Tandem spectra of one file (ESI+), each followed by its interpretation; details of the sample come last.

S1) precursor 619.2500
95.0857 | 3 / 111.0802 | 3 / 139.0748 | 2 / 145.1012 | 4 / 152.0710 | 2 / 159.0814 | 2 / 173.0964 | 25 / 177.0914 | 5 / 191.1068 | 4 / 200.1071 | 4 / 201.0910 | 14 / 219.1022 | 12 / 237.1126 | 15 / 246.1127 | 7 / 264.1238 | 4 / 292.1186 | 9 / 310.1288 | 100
The ion at 310.1288 would be the monomer if this is a proton-bound dimer. Tentative formulas, best first: C30H39N2O12+ 0.34. RT = 3.0 min

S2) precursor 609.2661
80.0497 | 2 / 149.0962 | 7 <C10H13O+> / 151.0757 | 6 <C9H11O2+> / 160.0756 | 2 / 173.0962 | 5 <C12H13O+> / 178.0861 | 6 <C10H12NO2+> / 191.1065 | 7 <C12H15O2+> / 194.1177 | 6 <C11H16NO2+> / 200.1079 | 3 / 218.1181 | 3 / 224.0922 | 10 <C11H14NO4+> / 236.1284 | 26 <C13H18NO3+> / 240.1229 | 3 / 246.1125 | 3 / 264.1235 | 5 <C14H18NO4+> / 282.1339 | 100 <C14H20NO5+> / 310.1285 | 6 <C15H20NO6+> / 609.2664 | 28 <precursor>
Ion formula probably C29H41N2O12+. Confidence 0.51. RT = 2.4 min

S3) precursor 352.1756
93.0699 | 7 <C7H9+> / 109.0649 | 5 <C7H9O+> / 111.0806 | 5 <C7H11O+> / 123.0805 | 15 <C8H11O+> / 137.0960 | 6 <C9H13O+> / 146.0962 | 4 <C10H12N+> / 159.0804 | 4 <C11H11O+ (loss of C7H15NO5)> / 161.0962 | 4 <C11H13O+ (loss of C7H13NO5)> / 173.0959 | 6 <C12H13O+ (loss of C6H13NO5)> / 181.0860 | 4 / 201.0913 | 5 <C13H13O2+ (loss of C5H13NO4)> / 248.1282 | 17 <C14H18NO3+ (loss of C4H8O3)> / 250.1440 | 9 <C14H20NO3+ (loss of C4H6O3)> / 294.1340 | 100 <C15H20NO5+ (loss of C3H6O)> / 306.1320 | 20 / 311.1329 | 17 / 334.1277 | 4 / 352.1758 | 19 <precursor>
Ion formula probably C18H26NO6+. Confidence 0.83. RT = 2.8 min

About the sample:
MS platform: Q Exactive
Run type: standard
Material: dainic acid A
Method: Q Exactive
Project: 220420 EcoHABMBARI0421 EnvMetabOrbi
